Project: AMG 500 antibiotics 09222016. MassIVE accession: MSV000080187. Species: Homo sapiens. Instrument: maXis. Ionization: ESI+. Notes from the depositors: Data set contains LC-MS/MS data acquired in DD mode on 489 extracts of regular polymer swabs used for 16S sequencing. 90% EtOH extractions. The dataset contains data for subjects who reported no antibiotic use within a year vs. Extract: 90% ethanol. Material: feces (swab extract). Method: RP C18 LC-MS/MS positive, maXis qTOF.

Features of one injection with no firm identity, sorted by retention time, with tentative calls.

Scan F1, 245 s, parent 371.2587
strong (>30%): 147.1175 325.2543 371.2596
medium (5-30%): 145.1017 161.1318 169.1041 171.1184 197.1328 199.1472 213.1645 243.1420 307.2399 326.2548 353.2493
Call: Ion formula C24H35O3+; adduct and structure open. A better scan would help confirm this.

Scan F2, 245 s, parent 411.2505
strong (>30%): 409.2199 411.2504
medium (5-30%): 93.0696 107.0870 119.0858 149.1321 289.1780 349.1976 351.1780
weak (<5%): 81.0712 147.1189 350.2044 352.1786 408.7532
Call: Ion formula probably C24H36NaO4+. This ion alone may not settle the call.

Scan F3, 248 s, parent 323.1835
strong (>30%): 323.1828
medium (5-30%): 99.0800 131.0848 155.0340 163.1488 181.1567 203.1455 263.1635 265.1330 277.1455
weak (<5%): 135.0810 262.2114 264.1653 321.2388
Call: Ion formula probably C16H28NaO5+. A better scan would help confirm this. Estimated probability 0.82.
Peak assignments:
- 99.0800 C6H11O+
- 131.0848 C10H11+
- 135.0810 C9H11O+
- 155.0340 C7H7O4+
- 163.1488 C12H19+
- 181.1567 C10H22NaO+
- 263.1635 C16H23O3+
- 323.1828 precursor

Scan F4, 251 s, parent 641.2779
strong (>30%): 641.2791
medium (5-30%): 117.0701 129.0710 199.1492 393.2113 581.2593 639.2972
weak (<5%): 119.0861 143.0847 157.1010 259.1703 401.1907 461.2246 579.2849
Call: Small ions: 157.1010 C12H13+, 119.0861 C9H11+, 117.0701 C9H9+. No confident formula. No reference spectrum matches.

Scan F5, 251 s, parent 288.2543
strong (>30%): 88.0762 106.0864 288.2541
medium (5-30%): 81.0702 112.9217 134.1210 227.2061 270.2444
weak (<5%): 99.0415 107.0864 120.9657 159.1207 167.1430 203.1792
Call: Ion formula probably C16H34NO3+. A better scan would help confirm this. Estimated probability 0.83.
Peak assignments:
- 81.0702 C6H9+
- 88.0762 C4H10NO+
- 106.0864 C4H12NO2+
- 107.0864 C8H11+
- 203.1792 C15H23+
- 288.2541 precursor

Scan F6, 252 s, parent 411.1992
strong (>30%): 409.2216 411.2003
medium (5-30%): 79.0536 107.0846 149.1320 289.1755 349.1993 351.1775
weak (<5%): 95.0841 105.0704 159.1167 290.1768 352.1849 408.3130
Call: Ion C19H32NaO8+, likely [M+Na]+ of C19H32O8; structure open.

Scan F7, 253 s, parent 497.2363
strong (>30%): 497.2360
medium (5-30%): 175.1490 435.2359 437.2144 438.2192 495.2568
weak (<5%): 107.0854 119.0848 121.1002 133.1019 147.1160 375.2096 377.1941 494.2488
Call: Ion formula probably C23H38NaO10+. Estimated probability 0.68.
Peak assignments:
- 107.0854 C8H11+
- 119.0848 C9H11+
- 121.1002 C9H13+
- 133.1019 C10H13+
- 147.1160 C11H15+
- 175.1490 C13H19+
- 377.1941 C19H30NaO6+
- 435.2359 C22H36NaO7+
- 437.2144 C21H34NaO8+
- 497.2360 precursor

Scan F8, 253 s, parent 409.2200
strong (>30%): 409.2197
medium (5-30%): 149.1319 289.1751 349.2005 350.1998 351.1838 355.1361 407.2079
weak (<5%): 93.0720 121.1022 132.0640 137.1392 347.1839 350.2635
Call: Ion formula probably C20H34NaO7+.

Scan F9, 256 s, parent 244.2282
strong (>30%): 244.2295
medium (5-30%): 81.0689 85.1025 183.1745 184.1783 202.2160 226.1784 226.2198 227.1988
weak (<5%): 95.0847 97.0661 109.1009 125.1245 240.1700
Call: No confident formula. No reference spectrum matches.

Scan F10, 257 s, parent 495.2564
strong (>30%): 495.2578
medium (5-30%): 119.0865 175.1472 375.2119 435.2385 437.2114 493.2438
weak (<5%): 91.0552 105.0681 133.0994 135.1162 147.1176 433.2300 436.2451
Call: Ion formula probably C24H40NaO9+. Estimated probability 0.59.
Peak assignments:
- 91.0552 C7H7+
- 135.1162 C10H15+
- 147.1176 C11H15+
- 175.1472 C13H19+
- 435.2385 C24H35O7+
- 436.2451 C24H36O7+•
- 495.2578 precursor

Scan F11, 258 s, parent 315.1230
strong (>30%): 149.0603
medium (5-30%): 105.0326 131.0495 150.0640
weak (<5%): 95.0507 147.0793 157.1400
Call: [M+H]+ of C18H18O5, probably Diethylene glycol dibenzoate, O=C(OCCOCCOC(=O)c1ccccc1)c1ccccc1. A better scan would help confirm this. Estimated probability 0.87.
Peak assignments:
- 105.0326 C7H5O+ benzoyl
- 131.0495 C9H7O+
- 149.0603 C9H9O2+ (piece *CCOC(=O)c1ccccc1)
Ranked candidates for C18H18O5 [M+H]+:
- 0.87 Diethylene glycol dibenzoate, O=C(OCCOCCOC(=O)c1ccccc1)c1ccccc1
- 0.13 other

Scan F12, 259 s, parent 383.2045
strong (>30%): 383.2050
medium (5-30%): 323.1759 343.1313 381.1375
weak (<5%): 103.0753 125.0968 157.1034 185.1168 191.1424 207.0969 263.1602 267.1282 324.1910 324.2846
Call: Ion formula probably C18H32NaO7+. The call may need more than this one scan.

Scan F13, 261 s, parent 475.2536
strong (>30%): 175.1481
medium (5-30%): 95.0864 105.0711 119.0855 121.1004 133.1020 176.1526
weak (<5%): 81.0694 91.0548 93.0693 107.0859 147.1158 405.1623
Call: Ion formula probably C23H39O10+. A better scan would help confirm this. Estimated probability 0.89.
Peak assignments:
- 81.0694 C6H9+
- 95.0864 C7H11+
- 119.0855 C9H11+
- 121.1004 C9H13+
- 133.1020 C10H13+
- 175.1481 C13H19+

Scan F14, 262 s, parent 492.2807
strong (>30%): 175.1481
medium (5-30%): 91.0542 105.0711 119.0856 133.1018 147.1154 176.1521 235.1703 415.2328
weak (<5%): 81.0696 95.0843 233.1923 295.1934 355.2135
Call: Ion C23H42NO10+, likely [M+NH4]+ of C23H38O10; structure open. Likely class: Carboxylic acids and derivatives. Estimated probability 0.85.
Peak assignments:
- 91.0542 C7H7+
- 119.0856 C9H11+
- 133.1018 C10H13+
- 175.1481 C13H19+
- 415.2328 C21H35O8+
Ranked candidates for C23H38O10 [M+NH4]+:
- 0.09 (4,6,7,9-tetraacetyloxy-5-propyldecan-2-yl) acetate, CCCC(C(CC(C)OC(C)=O)OC(C)=O)C(OC(C)=O)C(CC(C)OC(C)=O)OC(C)=O
- 0.05 CCCC(CC(CC(CC(CC(C)OC(C)=O)OC(C)=O)OC(C)=O)OC(C)=O)OC(C)=O (in silico)
- 0.86 other

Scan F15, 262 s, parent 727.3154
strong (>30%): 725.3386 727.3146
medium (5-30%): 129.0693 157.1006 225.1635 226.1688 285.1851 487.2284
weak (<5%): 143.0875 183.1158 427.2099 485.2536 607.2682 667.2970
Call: Small ions: 129.0693 C10H9+. No confident formula. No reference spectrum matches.

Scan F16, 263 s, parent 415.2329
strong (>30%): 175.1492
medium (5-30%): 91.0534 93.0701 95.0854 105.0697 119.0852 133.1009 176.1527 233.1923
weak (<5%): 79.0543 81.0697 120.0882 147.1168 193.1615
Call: Ion formula C21H35O8+; adduct and structure open. A better scan would help confirm this.

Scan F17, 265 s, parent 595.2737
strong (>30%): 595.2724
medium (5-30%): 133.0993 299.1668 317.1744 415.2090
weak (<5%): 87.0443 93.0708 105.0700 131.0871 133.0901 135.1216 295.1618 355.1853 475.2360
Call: Ion formula probably C28H44NaO12+. A better scan would help confirm this.

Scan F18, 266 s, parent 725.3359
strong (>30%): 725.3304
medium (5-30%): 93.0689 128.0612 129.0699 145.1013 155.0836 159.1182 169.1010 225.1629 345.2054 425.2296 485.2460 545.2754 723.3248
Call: Small ions: 169.1010 C13H13+, 145.1013 C11H13+, 129.0699 C10H9+. No confident formula. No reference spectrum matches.

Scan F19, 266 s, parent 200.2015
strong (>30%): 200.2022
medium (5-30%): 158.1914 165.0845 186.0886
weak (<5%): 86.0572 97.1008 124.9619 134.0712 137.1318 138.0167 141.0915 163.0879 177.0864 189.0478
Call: Ion formula C12H26NO+; adduct and structure open. A better scan would help confirm this.

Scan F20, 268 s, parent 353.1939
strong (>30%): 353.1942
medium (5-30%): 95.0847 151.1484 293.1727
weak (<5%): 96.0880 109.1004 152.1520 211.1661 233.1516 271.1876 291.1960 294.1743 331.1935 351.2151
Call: Ion formula probably C17H30NaO6+. A better scan would help confirm this. Estimated probability 0.89.
Peak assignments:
- 95.0847 C7H11+
- 109.1004 C8H13+
- 151.1484 C11H19+
- 233.1516 C13H22NaO2+
- 293.1727 C15H26NaO4+
- 353.1942 precursor

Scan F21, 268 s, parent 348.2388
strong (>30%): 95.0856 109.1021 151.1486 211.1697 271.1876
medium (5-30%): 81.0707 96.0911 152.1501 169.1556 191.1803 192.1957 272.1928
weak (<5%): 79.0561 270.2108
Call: Ion formula probably C17H34NO6+. A better scan would help confirm this. Estimated probability 0.90.
Peak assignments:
- 81.0707 C6H9+
- 95.0856 C7H11+
- 109.1021 C8H13+
- 151.1486 C11H19+
- 191.1803 C14H23+
- 211.1697 C13H23O2+

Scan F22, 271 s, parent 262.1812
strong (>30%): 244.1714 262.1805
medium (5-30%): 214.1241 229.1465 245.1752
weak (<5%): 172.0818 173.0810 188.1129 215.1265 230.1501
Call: Ion formula probably C16H24NO2+. A better scan would help confirm this.

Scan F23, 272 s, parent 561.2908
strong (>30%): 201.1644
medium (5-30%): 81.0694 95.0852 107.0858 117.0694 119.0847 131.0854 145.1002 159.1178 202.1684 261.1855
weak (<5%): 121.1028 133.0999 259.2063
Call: Small ions: 131.0854 C10H11+, 117.0694 C9H9+, 107.0858 C8H11+, 95.0852 C7H11+, 81.0694 C6H9+. No confident formula. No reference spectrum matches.

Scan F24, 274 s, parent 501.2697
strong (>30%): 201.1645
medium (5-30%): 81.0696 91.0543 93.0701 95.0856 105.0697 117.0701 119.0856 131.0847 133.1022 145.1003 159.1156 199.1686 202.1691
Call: Ion C25H41O10+, likely [M+H]+ of C25H40O10; structure open. Estimated probability 0.79.
Peak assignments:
- 81.0696 C6H9+
- 91.0543 C7H7+
- 93.0701 C7H9+
- 95.0856 C7H11+
- 105.0697 C8H9+
- 117.0701 C9H9+
- 119.0856 C9H11+
- 131.0847 C10H11+
- 133.1022 C10H13+
- 145.1003 C11H13+
- 199.1686 C12H23O2+
- 201.1645 C15H21+

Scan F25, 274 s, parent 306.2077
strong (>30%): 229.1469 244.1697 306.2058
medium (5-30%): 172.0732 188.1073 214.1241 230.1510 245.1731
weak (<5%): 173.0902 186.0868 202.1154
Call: Ion C18H28NO3+, likely [M+H]+ of C18H27NO3; structure open. A better scan would help confirm this. Estimated probability 0.75.
Peak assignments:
- 188.1073 C12H14NO+
- 229.1469 C15H19NO+•
- 244.1697 C16H22NO+
- 306.2058 precursor
Ranked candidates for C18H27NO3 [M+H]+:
- 0.18 Droxypropine, CCC(=O)C1(c2ccccc2)CCN(CCOCCO)CC1
- 0.82 other

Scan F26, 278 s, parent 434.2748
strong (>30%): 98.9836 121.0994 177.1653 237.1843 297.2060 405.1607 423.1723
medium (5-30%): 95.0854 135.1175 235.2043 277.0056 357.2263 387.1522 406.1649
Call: Ion C21H40NO8+, likely [M+NH4]+ of C21H36O8; structure open. Some main peaks are unassigned, so the spectrum may be mixed.

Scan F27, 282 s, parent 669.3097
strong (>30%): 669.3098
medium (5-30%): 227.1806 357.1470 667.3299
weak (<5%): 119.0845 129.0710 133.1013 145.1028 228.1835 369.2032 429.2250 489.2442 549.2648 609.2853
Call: Ion formula probably C31H50NaO14+. A better scan would help confirm this.

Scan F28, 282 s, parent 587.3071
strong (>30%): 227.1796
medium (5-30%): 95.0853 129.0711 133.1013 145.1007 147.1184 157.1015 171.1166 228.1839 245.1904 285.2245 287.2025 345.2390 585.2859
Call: Ion formula probably C29H47O12+. Estimated probability 0.59.
Peak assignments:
- 95.0853 C7H11+
- 133.1013 C10H13+
- 145.1007 C11H13+
- 157.1015 C12H13+
- 171.1166 C13H15+
- 227.1796 C17H23+
- 245.1904 C17H25O+

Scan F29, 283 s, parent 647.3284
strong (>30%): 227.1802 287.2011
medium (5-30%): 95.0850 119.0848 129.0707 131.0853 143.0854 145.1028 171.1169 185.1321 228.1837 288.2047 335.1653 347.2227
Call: Ion formula probably C31H51O14+. This ion alone may not settle the call. Estimated probability 0.64.
Peak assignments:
- 95.0850 C7H11+
- 119.0848 C9H11+
- 129.0707 C10H9+
- 131.0853 C10H11+
- 143.0854 C11H11+
- 171.1169 C13H15+
- 185.1321 C14H17+
- 227.1802 C17H23+
- 287.2011 C19H27O2+
- 335.1653 C22H23O3+
- 347.2227 C21H31O4+
